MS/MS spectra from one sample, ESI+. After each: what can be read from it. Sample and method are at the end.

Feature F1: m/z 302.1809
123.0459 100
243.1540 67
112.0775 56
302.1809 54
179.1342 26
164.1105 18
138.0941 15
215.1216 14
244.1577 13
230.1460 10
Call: Low-mass fragments fit 112.0775 C6H10NO+. Retention time: 288 s.

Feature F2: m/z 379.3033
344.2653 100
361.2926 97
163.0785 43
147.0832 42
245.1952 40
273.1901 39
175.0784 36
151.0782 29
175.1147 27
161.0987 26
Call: Neutral losses: H2O to 361.2926, H2O + NH3 to 344.2653. Retention time: 290 s.

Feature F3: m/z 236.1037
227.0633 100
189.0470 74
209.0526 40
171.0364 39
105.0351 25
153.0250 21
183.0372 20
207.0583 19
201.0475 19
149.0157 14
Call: Unknown. Retention time: 291 s.

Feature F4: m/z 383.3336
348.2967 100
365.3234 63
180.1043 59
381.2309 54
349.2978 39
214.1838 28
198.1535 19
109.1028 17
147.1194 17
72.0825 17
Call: Neutral losses: H2O to 365.3234, H2O + NH3 to 348.2967. Low-mass fragments fit 109.1028 C8H13+, 72.0825 C4H10N+. Retention time: 293 s.

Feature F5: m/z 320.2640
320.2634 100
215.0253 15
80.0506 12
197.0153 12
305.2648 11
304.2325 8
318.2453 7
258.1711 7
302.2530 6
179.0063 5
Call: Neutral losses: H2O to 302.2530. Low-mass fragments fit 80.0506 C5H6N+. Retention time: 297 s.

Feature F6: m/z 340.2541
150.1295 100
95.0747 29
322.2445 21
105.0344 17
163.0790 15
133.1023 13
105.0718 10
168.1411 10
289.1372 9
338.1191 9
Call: Neutral losses: H2O to 322.2445. Low-mass fragments fit 150.1295 C10H16N+. Retention time: 297 s.

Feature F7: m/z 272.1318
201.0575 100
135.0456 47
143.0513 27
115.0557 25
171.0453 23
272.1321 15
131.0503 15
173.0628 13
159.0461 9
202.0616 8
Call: Ion formula C16H18NO3+; adduct and structure open. Retention time: 301 s.

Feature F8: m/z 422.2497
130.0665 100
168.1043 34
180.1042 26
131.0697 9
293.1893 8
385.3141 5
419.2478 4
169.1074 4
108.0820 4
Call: Ion C25H32N3O3+, likely [M+H]+ of C25H31N3O3; structure open. (p = 0.89). Retention time: 305 s.
Assigned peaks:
m/z 108.0820 C7H10N+
m/z 130.0665 C9H8N+
m/z 180.1042 C10H14NO2+

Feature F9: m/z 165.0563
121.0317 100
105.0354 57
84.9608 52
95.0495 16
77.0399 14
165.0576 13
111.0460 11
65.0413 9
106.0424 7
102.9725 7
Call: Ion formula C9H9O3+; adduct and structure open. Much of the strong signal is not assigned to this ion. Retention time: 308 s.

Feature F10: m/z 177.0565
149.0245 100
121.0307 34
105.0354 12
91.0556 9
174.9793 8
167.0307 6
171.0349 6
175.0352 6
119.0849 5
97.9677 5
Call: [M+H-H2O]+ of C10H10O4; best candidate, uncertain: Monoethyl phthalate, CCOC(=O)c1ccccc1C(=O)O. Class: Benzene and substituted derivatives. A better scan would help confirm this. (p = 0.56). Retention time: 311 s.
Chance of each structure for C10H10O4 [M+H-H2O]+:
Monoethyl phthalate, CCOC(=O)c1ccccc1C(=O)O (56%)
not listed (44%)
Assigned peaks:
m/z 91.0556 C7H7+ (loss of C3H2O3)
m/z 105.0354 C7H5O+ (loss of C3H4O2)
m/z 149.0245 C8H5O3+ (loss of C2H4)

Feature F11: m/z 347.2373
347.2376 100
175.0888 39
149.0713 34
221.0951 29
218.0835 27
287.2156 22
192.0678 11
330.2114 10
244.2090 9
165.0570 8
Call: Ion formula probably C20H31N2O3+. A better scan would help confirm this. (p = 0.87). Retention time: 313 s.
Assigned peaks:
m/z 149.0713 C8H9N2O+
m/z 175.0888 C10H11N2O+
m/z 192.0678 C10H10NO3+
m/z 218.0835 C12H12NO3+
m/z 244.2090 C17H26N+

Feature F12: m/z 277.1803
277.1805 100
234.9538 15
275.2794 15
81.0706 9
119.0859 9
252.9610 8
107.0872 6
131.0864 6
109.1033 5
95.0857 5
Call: Ion formula probably C17H25O3+. Retention time: 315 s.

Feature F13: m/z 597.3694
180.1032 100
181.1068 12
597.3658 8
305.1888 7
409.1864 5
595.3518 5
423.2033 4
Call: [M+H]+ of C33H48N4O6; best candidate, uncertain: Stercobilinogen, CCC1C(=O)NC(Cc2[nH]c(Cc3[nH]c(CC4NC(=O)C(C)C4CC)c(C)c3CCC(=O)O)c(CCC(=O)O)c2C)C1C. (p = 0.70). Retention time: 325 s.
Chance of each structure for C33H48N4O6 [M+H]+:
Stercobilinogen, CCC1C(=O)NC(Cc2[nH]c(Cc3[nH]c(CC4NC(=O)C(C)C4CC)c(C)c3CCC(=O)O)c(CCC(=O)O)c2C)C1C (70%)
not listed (30%)
Assigned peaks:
m/z 180.1032 C10H14NO2+
m/z 409.1864 C22H25N4O4+
m/z 423.2033 C23H27N4O4+
m/z 597.3658 C33H49N4O6+ (precursor)

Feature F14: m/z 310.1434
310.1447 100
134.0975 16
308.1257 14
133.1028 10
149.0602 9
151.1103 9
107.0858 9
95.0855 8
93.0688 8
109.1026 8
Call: Ion C17H21NNaO3+, likely [M+Na]+ of C17H21NO3; structure open. Another ion of the same compound would help confirm this. (p = 0.79). Retention time: 329 s.
Assigned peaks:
m/z 95.0855 C7H11+
m/z 107.0858 C8H11+
m/z 109.1026 C8H13+
m/z 133.1028 C10H13+
m/z 134.0975 C9H12N+
m/z 149.0602 C9H9O2+
m/z 310.1447 C17H21NNaO3+ (precursor)

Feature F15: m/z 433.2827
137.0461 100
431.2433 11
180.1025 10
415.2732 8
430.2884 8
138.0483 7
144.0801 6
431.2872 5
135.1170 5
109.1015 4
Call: Candidate ion formulas, none certain: C23H37N4O4+ 0.14. Retention time: 333 s.

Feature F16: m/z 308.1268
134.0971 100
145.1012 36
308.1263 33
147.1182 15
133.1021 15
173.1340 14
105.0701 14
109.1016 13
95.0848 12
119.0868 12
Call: [M+Na]+ of C17H19NO3, probably Piperine, O=C(C=CC=Cc1ccc2c(c1)OCO2)N1CCCCC1. Class: Benzodioxoles. Another ion of the same compound would help confirm this. (p = 0.87). Retention time: 336 s.
Assigned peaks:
m/z 105.0701 C8H9+
m/z 109.1016 C8H13+
m/z 119.0868 C9H11+
m/z 133.1021 C10H13+
m/z 134.0971 C9H12N+
m/z 145.1012 C11H13+
m/z 147.1182 C11H15+
m/z 173.1340 C13H17+
m/z 308.1263 C17H19NNaO3+ (precursor)

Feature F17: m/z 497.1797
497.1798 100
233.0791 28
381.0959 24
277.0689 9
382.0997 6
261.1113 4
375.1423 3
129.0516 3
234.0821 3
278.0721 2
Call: Ion C25H30NaO9+, likely [M+Na]+ of C25H30O9; structure open. Class: Benzene and substituted derivatives. (p = 0.89). Retention time: 340 s.
Assigned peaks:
m/z 129.0516 C4H10NaO3+
m/z 381.0959 C19H18NaO7+
m/z 497.1798 C25H30NaO9+ (precursor)

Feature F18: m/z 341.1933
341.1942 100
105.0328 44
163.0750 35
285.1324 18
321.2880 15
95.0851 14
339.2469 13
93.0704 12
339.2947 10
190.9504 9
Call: Neutral losses: C4H8 to 285.1324. Retention time: 354 s.

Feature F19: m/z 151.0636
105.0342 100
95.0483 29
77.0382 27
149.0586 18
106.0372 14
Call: Ion C6H7N4O+, likely [M+H]+ of C6H6N4O; structure open. A better scan would help confirm this. (p = 0.76). Retention time: 360 s.

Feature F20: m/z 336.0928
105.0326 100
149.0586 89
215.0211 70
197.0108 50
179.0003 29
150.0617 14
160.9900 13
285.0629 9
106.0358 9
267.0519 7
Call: Reads as calcium adduct ion (CaC11H22NO8+). (p = 0.53). Retention time: 362 s.

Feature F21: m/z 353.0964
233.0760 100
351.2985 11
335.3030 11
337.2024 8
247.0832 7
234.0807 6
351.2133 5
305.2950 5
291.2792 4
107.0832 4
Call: Ion C18H18NaO6+, likely [M+Na]+ of C18H18O6; structure open. A better scan would help confirm this. (p = 0.82). Retention time: 372 s.
Chance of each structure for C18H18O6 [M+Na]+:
O=C(OCCOCCOC(=O)c1ccccc1O)c1ccccc1 (in silico) (18%)
not listed (82%)
Assigned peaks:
m/z 233.0760 C11H14NaO4+

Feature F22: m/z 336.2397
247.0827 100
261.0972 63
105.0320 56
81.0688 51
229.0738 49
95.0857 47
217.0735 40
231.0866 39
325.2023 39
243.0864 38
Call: Unknown. Retention time: 372 s.

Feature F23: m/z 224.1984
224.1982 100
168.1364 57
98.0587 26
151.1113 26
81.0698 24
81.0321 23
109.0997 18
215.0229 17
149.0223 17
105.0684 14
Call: Neutral losses: C4H8 to 168.1364. Retention time: 376 s.

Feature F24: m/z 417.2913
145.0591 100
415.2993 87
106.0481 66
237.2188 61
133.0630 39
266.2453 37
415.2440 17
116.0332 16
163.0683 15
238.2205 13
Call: Ion C21H41N2O6+, likely [M+H]+ of C21H40N2O6; structure open. (p = 0.84). Retention time: 377 s.
Chance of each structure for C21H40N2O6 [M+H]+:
CCCCCCCCCCCCCC(O)CC(=O)NCC(=O)NC(CO)C(=O)O (in silico) (17%)
CC(C)CCCCCCCCCCC(O)CC(=O)NCC(=O)NC(CO)C(=O)O (in silico) (5%)
not listed (78%)
Assigned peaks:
m/z 106.0481 C3H8NO3+
m/z 116.0332 C4H6NO3+
m/z 145.0591 C5H9N2O3+
m/z 237.2188 C16H29O+
m/z 266.2453 C17H32NO+

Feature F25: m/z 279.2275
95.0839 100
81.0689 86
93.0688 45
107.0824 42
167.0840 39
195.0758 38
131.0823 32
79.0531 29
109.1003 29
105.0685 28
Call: Candidate ion formulas, none certain: C13H31N2O4+ 0.12. Retention time: 390 s.

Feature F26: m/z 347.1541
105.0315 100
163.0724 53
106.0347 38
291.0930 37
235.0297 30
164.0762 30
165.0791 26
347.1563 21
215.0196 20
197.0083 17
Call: Ion formula probably C19H23O6+. The call may need more than this one scan. Much of the strong signal is not assigned to this ion. Retention time: 391 s.

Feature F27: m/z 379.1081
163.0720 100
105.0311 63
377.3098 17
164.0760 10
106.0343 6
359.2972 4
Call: Candidate ion formulas, none certain: C16H19N4O5S+ 0.18. Retention time: 398 s.

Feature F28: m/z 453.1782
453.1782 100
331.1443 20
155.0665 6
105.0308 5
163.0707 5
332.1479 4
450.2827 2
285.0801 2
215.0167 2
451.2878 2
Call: Ion formula probably C20H29N4O6S+. The call may need more than this one scan. (p = 0.56). Retention time: 401 s.
Chance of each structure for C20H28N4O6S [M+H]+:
CSCCC(NC(C)=O)C(=O)NC(CC(N)=O)C(=O)NC(Cc1ccccc1)C(=O)O (in silico) (12%)
not listed (88%)
Assigned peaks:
m/z 105.0308 C2H5N2O3+
m/z 155.0665 C3H11N2O5+
m/z 163.0707 C5H11N2O4+
m/z 215.0167 C12H7O2S+
m/z 453.1782 C20H29N4O6S+ (precursor)

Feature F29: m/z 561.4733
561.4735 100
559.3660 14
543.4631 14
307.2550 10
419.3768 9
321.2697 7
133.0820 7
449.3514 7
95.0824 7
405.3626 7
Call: Neutral losses: H2O to 543.4631. Retention time: 409 s.

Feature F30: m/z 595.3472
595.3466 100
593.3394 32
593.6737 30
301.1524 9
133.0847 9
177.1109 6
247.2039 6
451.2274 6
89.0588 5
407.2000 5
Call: Low-mass fragments fit 89.0588 C4H9O2+. Possible markers: 89.0588 (polyethylene glycol unit). Retention time: 411 s.

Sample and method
Source: Homo sapiens
MS platform: impact
Study design: Untargeted LC-MS/MS metabolomics of human urine and stool samples from people with type 1 diabetes and non-diabetic controls, with normal or overweight status. The design supports comparing disease groups and body-weight groups.
Material: Urine
Method: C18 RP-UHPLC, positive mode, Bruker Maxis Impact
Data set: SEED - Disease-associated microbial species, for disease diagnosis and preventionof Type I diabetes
